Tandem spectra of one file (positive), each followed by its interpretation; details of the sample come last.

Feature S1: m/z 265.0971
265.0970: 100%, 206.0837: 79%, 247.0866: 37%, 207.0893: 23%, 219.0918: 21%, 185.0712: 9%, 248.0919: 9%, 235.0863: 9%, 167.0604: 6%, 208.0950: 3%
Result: [M+H]+ of C16H12N2O2, probably Perlolyrine, OCc1ccc(-c2nccc3c2[nH]c2ccccc23)o1. (p = 0.74). RT 235 s.
Annotated peaks: m/z 265.0970 precursor; m/z 247.0866 C16H11N2O+; m/z 235.0863 C15H11N2O+; m/z 219.0918 C15H11N2+; m/z 206.0837 C14H10N2+•; m/z 185.0712 C11H9N2O+; m/z 167.0604 C11H7N2+ (piece *c1nccc2c1[nH]c1ccccc12)
Structure candidates for C16H12N2O2 [M+H]+, most likely first: Perlolyrine, OCc1ccc(-c2nccc3c2[nH]c2ccccc23)o1 74%; something else 26%

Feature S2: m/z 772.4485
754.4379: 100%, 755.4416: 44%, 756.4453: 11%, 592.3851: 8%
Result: C39H66NO14+; most likely C39H65NO14 as [M+H]+. No structure assigned. (p = 0.77). RT 225 s.
Annotated peaks: m/z 754.4379 C39H64NO13+; m/z 592.3851 C33H54NO8+

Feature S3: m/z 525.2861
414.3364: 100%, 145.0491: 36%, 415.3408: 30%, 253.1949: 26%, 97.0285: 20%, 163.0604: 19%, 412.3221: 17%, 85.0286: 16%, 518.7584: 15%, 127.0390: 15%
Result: By mass alone: 163.0604 C6H11O5+, 127.0390 C6H7O3+, 97.0285 C5H5O2+, 85.0286 C4H5O2+. RT 267 s.

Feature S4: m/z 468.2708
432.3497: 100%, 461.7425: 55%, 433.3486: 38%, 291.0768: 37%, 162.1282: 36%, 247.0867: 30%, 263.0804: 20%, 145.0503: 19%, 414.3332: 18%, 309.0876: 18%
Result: By mass alone: 145.0503 C7H5N4+. RT 250 s.

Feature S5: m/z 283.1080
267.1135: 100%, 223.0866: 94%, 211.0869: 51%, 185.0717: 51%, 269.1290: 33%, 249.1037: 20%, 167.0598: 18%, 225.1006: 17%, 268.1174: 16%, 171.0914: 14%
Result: C16H15N2O3+; most likely C16H14N2O3 as [M+H]+. No structure assigned. (p = 0.88). RT 221 s.
Annotated peaks: m/z 223.0866 C14H11N2O+; m/z 211.0869 C13H11N2O+; m/z 185.0717 C11H9N2O+; m/z 171.0914 C11H11N2+; m/z 167.0598 C11H7N2+

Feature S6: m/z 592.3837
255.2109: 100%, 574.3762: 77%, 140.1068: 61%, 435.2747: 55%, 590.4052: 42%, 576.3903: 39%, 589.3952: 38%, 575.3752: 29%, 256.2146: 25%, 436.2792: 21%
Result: C33H54NO8+; most likely C33H53NO8 as [M+H]+. No structure assigned. RT 260 s.

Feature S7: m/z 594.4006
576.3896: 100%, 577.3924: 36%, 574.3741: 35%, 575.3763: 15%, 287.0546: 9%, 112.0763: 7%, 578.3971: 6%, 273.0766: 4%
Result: Ion formula probably C33H56NO8+. (p = 0.77). RT 240 s.
Annotated peaks: m/z 576.3896 C33H54NO7+; m/z 287.0546 C15H11O6+; m/z 112.0763 C6H10NO+

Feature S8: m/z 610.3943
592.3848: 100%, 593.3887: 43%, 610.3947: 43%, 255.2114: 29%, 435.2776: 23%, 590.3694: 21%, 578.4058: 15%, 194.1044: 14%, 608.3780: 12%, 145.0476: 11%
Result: Ion formula probably C33H56NO9+. A better scan would help confirm this. RT 250 s.

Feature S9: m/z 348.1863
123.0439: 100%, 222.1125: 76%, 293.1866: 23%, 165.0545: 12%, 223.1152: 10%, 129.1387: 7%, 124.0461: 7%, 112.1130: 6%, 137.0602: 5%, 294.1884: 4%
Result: By mass alone: 137.0602 C8H9O2+, 129.1387 C7H17N2+, 123.0439 C7H7O2+. RT 223 s.

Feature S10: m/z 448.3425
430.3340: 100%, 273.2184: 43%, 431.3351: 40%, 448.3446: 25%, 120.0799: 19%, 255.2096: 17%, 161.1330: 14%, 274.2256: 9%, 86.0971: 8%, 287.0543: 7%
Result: Ion formula probably C27H46NO4+. This spectrum alone may not be enough to confirm it. RT 248 s.

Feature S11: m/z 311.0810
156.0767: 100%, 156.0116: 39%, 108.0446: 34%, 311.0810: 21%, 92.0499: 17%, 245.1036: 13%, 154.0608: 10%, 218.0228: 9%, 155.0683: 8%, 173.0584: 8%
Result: [M+H]+ of C12H14N4O4S, probably Sulfadimethoxine, COc1cc(NS(=O)(=O)c2ccc(N)cc2)nc(OC)n1. (p = 0.79). RT 261 s.
Annotated peaks: m/z 311.0810 precursor; m/z 245.1036 C12H13N4O2+; m/z 218.0228 C6H8N3O4S+ (piece *S(=O)(=O)Nc1cc(OC)nc(OC)n1); m/z 156.0767 C6H10N3O2+ (piece *Nc1cc(OC)nc(OC)n1); m/z 156.0116 C6H6NO2S+ (piece *S(=O)(=O)c1ccc(N)cc1); m/z 154.0608 C6H8N3O2+ (piece *Nc1cc(OC)nc(OC)n1); m/z 108.0446 C6H6NO+; m/z 92.0499 C6H6N+ (piece *c1ccc(N)cc1)
Structure candidates for C12H14N4O4S [M+H]+, most likely first: Sulfadimethoxine, COc1cc(NS(=O)(=O)c2ccc(N)cc2)nc(OC)n1 79%; sulphamoprine, COc1cc(OC)nc(NS(=O)(=O)c2ccc(N)cc2)n1 9%; Sulfadoxine, COc1ncnc(NS(=O)(=O)c2ccc(N)cc2)c1OC 5%; something else 7%

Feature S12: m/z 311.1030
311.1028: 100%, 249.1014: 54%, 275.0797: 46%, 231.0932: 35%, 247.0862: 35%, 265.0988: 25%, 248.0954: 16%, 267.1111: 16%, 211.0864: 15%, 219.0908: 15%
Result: C17H15N2O4+; most likely C17H14N2O4 as [M+H]+. No structure assigned. RT 214 s.

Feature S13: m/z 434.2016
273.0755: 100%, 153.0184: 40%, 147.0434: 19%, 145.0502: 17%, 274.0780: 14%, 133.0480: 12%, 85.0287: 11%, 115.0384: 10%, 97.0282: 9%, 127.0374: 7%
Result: Composition C19H32NO10+; not identified further. Much of the strong signal is not assigned to this ion. RT 205 s.

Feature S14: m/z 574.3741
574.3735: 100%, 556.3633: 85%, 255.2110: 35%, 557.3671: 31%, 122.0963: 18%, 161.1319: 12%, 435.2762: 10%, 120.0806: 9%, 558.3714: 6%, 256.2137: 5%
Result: Neutral losses: H2O to 556.3633. By mass alone: 161.1319 C12H17+, 122.0963 C8H12N+, 120.0806 C8H10N+. RT 253 s.

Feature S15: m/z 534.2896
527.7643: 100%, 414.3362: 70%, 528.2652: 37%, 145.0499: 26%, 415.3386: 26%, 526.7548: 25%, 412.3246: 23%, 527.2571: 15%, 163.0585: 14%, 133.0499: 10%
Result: Ion formula probably C25H44NO11+. Much of the strong signal is not assigned to this ion. RT 240 s.

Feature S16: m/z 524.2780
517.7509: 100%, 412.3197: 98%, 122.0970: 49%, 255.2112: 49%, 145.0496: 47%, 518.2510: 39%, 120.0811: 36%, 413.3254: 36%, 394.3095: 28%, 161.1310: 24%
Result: By mass alone: 145.0496 C6H9O4+, 120.0811 C8H10N+. RT 253 s.

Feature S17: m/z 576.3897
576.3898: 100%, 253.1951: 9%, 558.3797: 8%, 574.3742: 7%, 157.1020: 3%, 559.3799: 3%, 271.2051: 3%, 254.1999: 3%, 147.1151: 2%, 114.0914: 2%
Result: [M+H]+ of C33H53NO7; a weak lead is 3beta-{O-glucopyranosyloxy}-22alphaN-spirosol-5-ene, CC1CCC2(NC1)OC1CC3C4CC=C5CC(OC6OC(CO)C(O)C(O)C6O)CCC5(C)C4CCC3(C)C1C2C or something close to it. (p = 0.54). RT 269 s.
Annotated peaks: m/z 576.3898 precursor; m/z 558.3797 C33H52NO6+; m/z 271.2051 C19H27O+; m/z 253.1951 C19H25+; m/z 157.1020 C12H13+; m/z 114.0914 C6H12NO+
Structure candidates for C33H53NO7 [M+H]+, most likely first: 3beta-{O-glucopyranosyloxy}-22alphaN-spirosol-5-ene, CC1CCC2(NC1)OC1CC3C4CC=C5CC(OC6OC(CO)C(O)C(O)C6O)CCC5(C)C4CCC3(C)C1C2C 54%; something else 46%

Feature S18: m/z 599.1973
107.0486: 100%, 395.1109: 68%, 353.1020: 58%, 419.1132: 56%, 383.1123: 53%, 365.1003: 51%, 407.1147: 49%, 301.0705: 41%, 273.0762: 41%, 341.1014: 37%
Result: [M+H]+ of C27H34O15, probably Phloretin + C-Hex, C-Hex, O=C(CCc1ccc(O)cc1)c1c(O)c(C2OC(CO)C(O)C(O)C2O)c(O)c(C2OC(CO)C(O)C(O)C2O)c1O. RT 228 s.

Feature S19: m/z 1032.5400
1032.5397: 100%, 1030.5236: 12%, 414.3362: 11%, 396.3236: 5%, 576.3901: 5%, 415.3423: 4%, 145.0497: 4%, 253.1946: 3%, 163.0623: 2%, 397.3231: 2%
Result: Composition C50H82NO21+; not identified further. (p = 1.00). RT 270 s.
Annotated peaks: m/z 1032.5397 precursor; m/z 576.3901 C33H54NO7+; m/z 414.3362 C27H44NO2+; m/z 253.1946 C19H25+; m/z 163.0623 C9H9NO2+•; m/z 145.0497 C6H9O4+

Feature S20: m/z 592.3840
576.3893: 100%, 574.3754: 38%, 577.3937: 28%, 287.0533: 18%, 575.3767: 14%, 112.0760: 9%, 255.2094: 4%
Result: Ion formula probably C33H54NO8+. A better scan would help confirm this. RT 239 s.

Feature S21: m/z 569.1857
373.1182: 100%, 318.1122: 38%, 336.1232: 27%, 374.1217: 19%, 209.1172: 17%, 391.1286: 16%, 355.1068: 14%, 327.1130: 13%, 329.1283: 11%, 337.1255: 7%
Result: Ion formula probably C26H33O14+. A better scan would help confirm this. RT 240 s.

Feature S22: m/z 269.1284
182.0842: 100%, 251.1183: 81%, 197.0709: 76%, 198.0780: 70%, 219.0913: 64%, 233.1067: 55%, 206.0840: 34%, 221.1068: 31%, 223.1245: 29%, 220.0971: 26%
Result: [M+H]+ of C16H16N2O2; a weak lead is 5-(9H-pyrido[3,4-b]indol-1-yl)pent-2-ene-1,5-diol, OCC=CCC(O)c1nccc2c1[nH]c1ccccc12 or something close to it. (p = 0.50). RT 213 s.
Annotated peaks: m/z 251.1183 C16H15N2O+; m/z 233.1067 C16H13N2+; m/z 221.1068 C15H13N2+; m/z 219.0913 C15H11N2+; m/z 206.0840 C14H10N2+•; m/z 198.0780 C12H10N2O+•; m/z 197.0709 C12H9N2O+; m/z 182.0842 C12H10N2+•
Structure candidates for C16H16N2O2 [M+H]+, most likely first: 5-(9H-pyrido[3,4-b]indol-1-yl)pent-2-ene-1,5-diol, OCC=CCC(O)c1nccc2c1[nH]c1ccccc12 40%; [(2R,5S)-5-(9H-pyrido[3,4-b]indol-1-yl)oxolan-2-yl]methanol, OCC1CCC(c2nccc3c2[nH]c2ccccc23)O1 8%; C=C(CO)CC(O)c1nccc2c1[nH]c1ccccc12 (in silico) 4%; something else 48%

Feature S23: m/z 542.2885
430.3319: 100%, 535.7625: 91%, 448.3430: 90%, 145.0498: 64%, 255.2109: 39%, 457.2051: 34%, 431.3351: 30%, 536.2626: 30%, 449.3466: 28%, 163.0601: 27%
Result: By mass alone: 163.0601 C6H11O5+, 145.0498 C6H9O4+. RT 247 s.

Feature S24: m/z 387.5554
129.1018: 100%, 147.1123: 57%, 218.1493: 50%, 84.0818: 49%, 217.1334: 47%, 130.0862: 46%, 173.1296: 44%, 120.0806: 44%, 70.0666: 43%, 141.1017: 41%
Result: By mass alone: 147.1123 C6H15N2O2+, 141.1017 C7H13N2O+, 130.0862 C6H12NO2+, 129.1018 C6H13N2O+, 120.0806 C8H10N+. RT 208 s.

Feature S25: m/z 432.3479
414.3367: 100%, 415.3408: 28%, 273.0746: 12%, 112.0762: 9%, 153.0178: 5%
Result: [M+H]+ of C27H45NO3; a weak lead is CC1CNC2C(C)C3C(CC4C5CCC6CC(O)CCC6(C)C5CCC43C)OC2(O)C1 or something close to it. (p = 0.51). RT 243 s.
Annotated peaks: m/z 414.3367 C27H44NO2+; m/z 112.0762 C6H10NO+
Structure candidates for C27H45NO3 [M+H]+, most likely first: CC1CNC2C(C)C3C(CC4C5CCC6CC(O)CCC6(C)C5CCC43C)OC2(O)C1 35%; CC1CNC2(CC1O)OC1CC3C4CCC5CC(O)CCC5(C)C4CCC3(C)C1C2C 6%; Peimine, CC1CCC2N(C1)CC1C3CC4C(CC(O)C5CC(O)CCC54C)C3CCC1C2(C)O 3%; something else 56%

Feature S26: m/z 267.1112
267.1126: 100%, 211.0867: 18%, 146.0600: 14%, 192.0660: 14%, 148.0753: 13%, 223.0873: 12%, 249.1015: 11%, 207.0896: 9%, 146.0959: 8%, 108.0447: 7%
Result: C16H15N2O2+; most likely C16H14N2O2 as [M+H]+. No structure assigned. (p = 0.71). RT 204 s.
Annotated peaks: m/z 267.1126 precursor; m/z 249.1015 C16H13N2O+; m/z 223.0873 C14H11N2O+; m/z 211.0867 C13H11N2O+; m/z 148.0753 C9H10NO+; m/z 146.0959 C10H12N+; m/z 146.0600 C9H8NO+; m/z 108.0447 C6H6NO+

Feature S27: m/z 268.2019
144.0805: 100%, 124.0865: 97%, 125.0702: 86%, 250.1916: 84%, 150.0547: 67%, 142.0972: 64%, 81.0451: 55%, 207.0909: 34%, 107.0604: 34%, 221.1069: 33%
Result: [M+H]+ of C14H25N3O2, probably CCCCCCCC(=O)NC(CO)Cc1cnc[nH]1. (p = 0.72). RT 231 s.
Annotated peaks: m/z 250.1916 C14H24N3O+; m/z 144.0805 C10H10N+; m/z 142.0972 C6H12N3O+ (piece *NC(CO)Cc1cnc[nH]1); m/z 125.0702 C6H9N2O+ (piece *C(CO)Cc1cnc[nH]1); m/z 124.0865 C6H10N3+; m/z 107.0604 C6H7N2+; m/z 81.0451 C4H5N2+ (piece *Cc1cnc[nH]1)
Structure candidates for C14H25N3O2 [M+H]+, most likely first: CCCCCCCC(=O)NC(CO)Cc1cnc[nH]1 72%; something else 28%

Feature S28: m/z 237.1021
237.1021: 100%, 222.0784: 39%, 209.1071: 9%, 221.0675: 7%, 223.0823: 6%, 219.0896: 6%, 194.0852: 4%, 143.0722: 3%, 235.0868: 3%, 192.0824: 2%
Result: C15H13N2O+; most likely C15H12N2O as [M+H]+. No structure assigned. A better scan would help confirm this. (p = 0.85). RT 235 s.
Annotated peaks: m/z 237.1021 precursor; m/z 222.0784 C14H10N2O+•; m/z 209.1071 C14H13N2+

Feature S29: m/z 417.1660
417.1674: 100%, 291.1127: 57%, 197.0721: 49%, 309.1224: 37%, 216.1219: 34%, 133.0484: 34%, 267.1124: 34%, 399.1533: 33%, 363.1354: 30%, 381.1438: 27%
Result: Ion formula probably C21H25N2O7+. (p = 0.82). RT 204 s.
Annotated peaks: m/z 417.1674 precursor; m/z 381.1438 C21H21N2O5+; m/z 309.1224 C18H17N2O3+; m/z 291.1127 C18H15N2O2+; m/z 267.1124 C16H15N2O2+; m/z 216.1219 C10H18NO4+; m/z 133.0484 C5H9O4+

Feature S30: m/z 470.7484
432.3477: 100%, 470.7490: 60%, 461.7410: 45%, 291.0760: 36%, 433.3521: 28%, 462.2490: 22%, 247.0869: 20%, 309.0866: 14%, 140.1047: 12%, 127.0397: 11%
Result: No annotation. RT 250 s.

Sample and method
Source given for the study: food metagenome
Instrument: maXis
This injection: method: C18 reverse phase, positive ESI, maXis Impact HD; extract: ethanol-water; material: food
Project: GFOP - Food - Plate1-26;28
